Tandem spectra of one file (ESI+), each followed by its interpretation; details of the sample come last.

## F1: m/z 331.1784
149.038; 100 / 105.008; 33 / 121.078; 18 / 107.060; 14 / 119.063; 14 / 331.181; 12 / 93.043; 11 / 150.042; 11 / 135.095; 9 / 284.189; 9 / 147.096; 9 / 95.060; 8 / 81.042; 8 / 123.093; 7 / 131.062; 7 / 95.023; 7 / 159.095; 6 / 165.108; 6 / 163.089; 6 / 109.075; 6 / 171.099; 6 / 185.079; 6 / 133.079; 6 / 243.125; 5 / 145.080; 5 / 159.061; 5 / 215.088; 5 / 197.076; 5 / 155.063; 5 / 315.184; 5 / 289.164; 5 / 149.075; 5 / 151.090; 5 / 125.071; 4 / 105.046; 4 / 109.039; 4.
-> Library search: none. Tentative formulas, best first: C15H28N2O4P+ (59% of fragment height). Low-mass fragments fit 107.060 C6H7N2+, 95.060 C5H7N2+. tR 283 s.

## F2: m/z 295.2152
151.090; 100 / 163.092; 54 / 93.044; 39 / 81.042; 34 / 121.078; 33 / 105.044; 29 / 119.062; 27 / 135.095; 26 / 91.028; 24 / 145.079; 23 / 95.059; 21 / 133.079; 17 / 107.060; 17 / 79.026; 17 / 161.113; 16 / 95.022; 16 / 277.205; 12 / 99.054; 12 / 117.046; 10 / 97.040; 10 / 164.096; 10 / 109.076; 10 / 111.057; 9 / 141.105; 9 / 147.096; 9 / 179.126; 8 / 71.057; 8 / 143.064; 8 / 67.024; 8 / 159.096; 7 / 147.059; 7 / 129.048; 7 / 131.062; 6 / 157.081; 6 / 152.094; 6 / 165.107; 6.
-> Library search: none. No confident formula. Low-mass fragments fit 109.076 C6H9N2+, 107.060 C6H7N2+, 105.044 C6H5N2+. tR 272 s.

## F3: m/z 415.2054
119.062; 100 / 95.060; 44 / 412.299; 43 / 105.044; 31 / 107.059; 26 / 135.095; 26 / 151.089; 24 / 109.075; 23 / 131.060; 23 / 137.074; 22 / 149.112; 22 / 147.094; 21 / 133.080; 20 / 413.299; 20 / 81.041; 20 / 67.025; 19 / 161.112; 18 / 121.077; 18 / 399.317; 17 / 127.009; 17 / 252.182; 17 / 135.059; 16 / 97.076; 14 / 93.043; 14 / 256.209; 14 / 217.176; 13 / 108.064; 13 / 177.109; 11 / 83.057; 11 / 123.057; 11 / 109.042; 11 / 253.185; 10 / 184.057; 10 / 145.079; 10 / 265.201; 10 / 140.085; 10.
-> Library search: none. No confident formula. Low-mass fragments fit 131.060 C8H7N2+, 109.075 C6H9N2+, 97.076 C5H9N2+, 95.060 C5H7N2+. tR 275 s.

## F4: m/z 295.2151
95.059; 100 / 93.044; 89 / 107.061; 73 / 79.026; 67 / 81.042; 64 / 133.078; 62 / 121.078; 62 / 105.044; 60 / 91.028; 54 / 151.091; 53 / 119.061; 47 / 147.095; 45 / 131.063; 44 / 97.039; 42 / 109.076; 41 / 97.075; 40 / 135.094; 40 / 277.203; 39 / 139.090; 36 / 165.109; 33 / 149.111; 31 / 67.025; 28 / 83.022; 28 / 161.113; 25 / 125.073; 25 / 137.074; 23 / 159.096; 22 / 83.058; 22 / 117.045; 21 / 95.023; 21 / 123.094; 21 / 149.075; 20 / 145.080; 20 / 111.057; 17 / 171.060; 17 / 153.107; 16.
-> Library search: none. No confident formula. Mass differences fit H2O to 277.203. Low-mass fragments fit 109.076 C6H9N2+, 107.061 C6H7N2+, 105.044 C6H5N2+, 97.075 C5H9N2+. tR 276 s.

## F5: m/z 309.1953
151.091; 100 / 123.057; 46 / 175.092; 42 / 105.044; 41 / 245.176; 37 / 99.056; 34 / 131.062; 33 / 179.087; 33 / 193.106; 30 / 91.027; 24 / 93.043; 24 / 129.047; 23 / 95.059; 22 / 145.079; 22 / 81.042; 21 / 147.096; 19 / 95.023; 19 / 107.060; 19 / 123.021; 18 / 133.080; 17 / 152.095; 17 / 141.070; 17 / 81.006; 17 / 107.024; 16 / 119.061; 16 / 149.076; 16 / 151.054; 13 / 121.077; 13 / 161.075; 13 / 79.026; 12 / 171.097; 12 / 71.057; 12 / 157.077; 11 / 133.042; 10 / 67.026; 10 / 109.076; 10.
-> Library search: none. No confident formula. Low-mass fragments fit 141.070 C11H9+, 119.061 C7H7N2+, 109.076 C6H9N2+, 107.060 C6H7N2+, 105.044 C6H5N2+, 99.056 C4H7N2O+. tR 278 s.

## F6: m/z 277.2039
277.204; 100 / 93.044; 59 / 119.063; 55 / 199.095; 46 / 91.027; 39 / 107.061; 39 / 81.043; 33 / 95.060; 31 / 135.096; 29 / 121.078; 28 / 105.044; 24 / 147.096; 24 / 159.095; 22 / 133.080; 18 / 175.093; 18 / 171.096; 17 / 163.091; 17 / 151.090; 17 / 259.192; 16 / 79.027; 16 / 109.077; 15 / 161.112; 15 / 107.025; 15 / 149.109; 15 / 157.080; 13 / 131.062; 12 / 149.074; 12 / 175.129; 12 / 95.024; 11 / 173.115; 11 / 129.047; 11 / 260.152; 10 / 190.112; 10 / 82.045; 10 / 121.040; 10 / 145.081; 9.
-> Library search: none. No confident formula. Mass differences fit H2O to 259.192. Low-mass fragments fit 109.077 C6H9N2+, 107.061 C6H7N2+, 95.024 C4H3N2O+. tR 268 s.

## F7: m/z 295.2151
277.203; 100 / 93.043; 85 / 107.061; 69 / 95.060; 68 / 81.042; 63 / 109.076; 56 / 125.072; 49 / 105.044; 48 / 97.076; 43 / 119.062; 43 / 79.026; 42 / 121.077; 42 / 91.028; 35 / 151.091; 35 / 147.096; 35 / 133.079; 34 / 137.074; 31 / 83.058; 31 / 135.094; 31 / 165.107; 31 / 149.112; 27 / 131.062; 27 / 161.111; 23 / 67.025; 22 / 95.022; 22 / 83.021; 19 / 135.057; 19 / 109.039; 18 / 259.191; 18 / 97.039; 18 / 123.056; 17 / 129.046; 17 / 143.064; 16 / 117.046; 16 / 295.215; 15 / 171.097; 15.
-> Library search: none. No confident formula. Mass differences fit H2O to 277.203. Low-mass fragments fit 109.076 C6H9N2+, 107.061 C6H7N2+, 105.044 C6H5N2+, 97.076 C5H9N2+, 95.060 C5H7N2+. tR 274 s.

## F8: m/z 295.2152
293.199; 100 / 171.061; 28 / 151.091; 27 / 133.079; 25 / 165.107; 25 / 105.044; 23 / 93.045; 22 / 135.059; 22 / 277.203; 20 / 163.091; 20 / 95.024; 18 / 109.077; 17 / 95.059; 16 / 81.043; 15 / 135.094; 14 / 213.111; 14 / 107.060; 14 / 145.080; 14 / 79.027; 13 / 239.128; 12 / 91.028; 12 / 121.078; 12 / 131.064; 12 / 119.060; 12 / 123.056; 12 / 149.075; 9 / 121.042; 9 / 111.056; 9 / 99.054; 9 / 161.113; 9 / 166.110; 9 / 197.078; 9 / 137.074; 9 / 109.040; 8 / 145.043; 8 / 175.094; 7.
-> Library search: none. No confident formula. Mass differences fit H2O to 277.203. Low-mass fragments fit 119.060 C7H7N2+, 111.056 C5H7N2O+, 107.060 C6H7N2+, 105.044 C6H5N2+, 95.024 C4H3N2O+, 93.045 C5H5N2+. tR 283 s.

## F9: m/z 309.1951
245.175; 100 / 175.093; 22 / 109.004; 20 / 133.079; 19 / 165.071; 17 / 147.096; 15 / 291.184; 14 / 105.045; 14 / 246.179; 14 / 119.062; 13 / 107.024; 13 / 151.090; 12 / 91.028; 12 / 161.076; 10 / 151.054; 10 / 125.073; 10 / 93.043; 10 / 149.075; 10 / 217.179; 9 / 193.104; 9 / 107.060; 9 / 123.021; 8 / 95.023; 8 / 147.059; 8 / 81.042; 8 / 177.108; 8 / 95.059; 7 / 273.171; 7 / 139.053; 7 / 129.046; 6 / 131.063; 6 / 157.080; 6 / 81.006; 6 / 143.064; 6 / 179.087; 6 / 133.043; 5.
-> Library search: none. No confident formula. Mass differences fit H2O to 291.184. Low-mass fragments fit 107.060 C6H7N2+, 105.045 C6H5N2+. tR 276 s.

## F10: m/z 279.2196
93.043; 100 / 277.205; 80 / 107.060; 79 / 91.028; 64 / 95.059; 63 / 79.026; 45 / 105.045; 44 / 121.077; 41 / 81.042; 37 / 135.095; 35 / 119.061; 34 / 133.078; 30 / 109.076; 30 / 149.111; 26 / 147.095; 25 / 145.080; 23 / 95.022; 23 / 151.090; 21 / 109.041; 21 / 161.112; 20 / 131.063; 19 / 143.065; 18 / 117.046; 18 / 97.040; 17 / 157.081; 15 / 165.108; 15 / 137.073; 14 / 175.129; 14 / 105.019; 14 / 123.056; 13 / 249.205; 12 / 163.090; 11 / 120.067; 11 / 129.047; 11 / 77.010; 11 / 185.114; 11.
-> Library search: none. No confident formula. Low-mass fragments fit 119.061 C7H7N2+, 109.076 C6H9N2+, 105.045 C6H5N2+, 97.040 C4H5N2O+. tR 275 s.

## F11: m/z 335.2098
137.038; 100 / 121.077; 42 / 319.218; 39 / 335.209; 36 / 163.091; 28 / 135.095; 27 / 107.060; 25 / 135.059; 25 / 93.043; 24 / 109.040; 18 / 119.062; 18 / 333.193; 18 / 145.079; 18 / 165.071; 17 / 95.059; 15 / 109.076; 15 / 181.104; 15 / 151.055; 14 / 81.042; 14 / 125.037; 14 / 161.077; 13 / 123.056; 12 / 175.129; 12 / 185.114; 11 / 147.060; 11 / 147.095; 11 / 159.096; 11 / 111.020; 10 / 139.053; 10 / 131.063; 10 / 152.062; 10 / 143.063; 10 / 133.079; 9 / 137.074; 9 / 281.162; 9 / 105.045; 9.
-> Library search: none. No confident formula. Low-mass fragments fit 123.056 C6H7N2O+, 109.076 C6H9N2+, 109.040 C5H5N2O+, 107.060 C6H7N2+, 105.045 C6H5N2+. tR 282 s.

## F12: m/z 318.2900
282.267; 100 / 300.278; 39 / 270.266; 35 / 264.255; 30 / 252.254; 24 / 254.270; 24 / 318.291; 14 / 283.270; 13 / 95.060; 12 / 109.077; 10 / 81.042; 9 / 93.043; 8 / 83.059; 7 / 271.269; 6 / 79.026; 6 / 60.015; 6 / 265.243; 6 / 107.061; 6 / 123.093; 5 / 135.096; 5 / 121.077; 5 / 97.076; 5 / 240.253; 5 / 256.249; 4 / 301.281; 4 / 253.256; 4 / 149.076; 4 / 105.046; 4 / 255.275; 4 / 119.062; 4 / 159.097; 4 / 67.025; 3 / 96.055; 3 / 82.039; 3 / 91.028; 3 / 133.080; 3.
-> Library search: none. No confident formula. Mass differences fit H2O to 300.278, 2 H2O to 282.267. Low-mass fragments fit 109.077 C6H9N2+, 95.060 C5H7N2+. tR 279 s.

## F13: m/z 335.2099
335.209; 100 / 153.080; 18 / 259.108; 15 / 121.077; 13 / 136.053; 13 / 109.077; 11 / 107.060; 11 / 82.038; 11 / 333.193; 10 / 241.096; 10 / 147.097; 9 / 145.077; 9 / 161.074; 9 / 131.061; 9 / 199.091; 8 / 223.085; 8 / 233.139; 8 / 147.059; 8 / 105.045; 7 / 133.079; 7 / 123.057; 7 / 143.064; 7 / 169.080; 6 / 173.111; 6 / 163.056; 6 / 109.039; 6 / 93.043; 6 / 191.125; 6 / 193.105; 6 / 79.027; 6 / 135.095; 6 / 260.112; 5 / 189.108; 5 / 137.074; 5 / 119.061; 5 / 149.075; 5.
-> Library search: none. No confident formula. Low-mass fragments fit 109.039 C5H5N2O+, 107.060 C6H7N2+. tR 272 s.

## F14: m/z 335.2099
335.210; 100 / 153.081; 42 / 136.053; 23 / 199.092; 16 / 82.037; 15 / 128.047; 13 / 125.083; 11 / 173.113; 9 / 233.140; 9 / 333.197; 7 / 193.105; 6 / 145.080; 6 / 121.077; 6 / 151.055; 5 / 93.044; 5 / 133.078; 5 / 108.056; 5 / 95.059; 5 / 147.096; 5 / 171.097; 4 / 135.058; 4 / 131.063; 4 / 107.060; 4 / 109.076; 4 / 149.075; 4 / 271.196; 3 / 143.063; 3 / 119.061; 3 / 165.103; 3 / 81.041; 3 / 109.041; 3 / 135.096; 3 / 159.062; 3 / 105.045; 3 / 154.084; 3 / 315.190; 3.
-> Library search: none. No confident formula. Low-mass fragments fit 119.061 C7H7N2+, 109.076 C6H9N2+, 107.060 C6H7N2+, 105.045 C6H5N2+. tR 272 s.

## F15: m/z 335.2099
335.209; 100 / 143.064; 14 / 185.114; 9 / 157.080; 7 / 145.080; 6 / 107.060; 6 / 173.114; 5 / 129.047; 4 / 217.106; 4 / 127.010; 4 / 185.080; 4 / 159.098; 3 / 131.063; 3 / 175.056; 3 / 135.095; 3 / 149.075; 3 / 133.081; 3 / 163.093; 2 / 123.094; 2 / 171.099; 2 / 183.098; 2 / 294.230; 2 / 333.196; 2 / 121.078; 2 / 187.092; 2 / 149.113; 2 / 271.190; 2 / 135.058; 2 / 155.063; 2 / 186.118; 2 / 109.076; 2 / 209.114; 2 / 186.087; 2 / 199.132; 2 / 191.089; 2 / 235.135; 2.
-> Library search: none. No confident formula. Low-mass fragments fit 109.076 C6H9N2+, 107.060 C6H7N2+. tR 278 s.

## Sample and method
Source: Lycoperdon nigrescens
Acquired on: impact HD
Extract: methanol
Material: mushroom fruiting body tissue
Setting: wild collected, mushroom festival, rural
Dataset: Mount Pisgah Mushrooms 2019 Samples
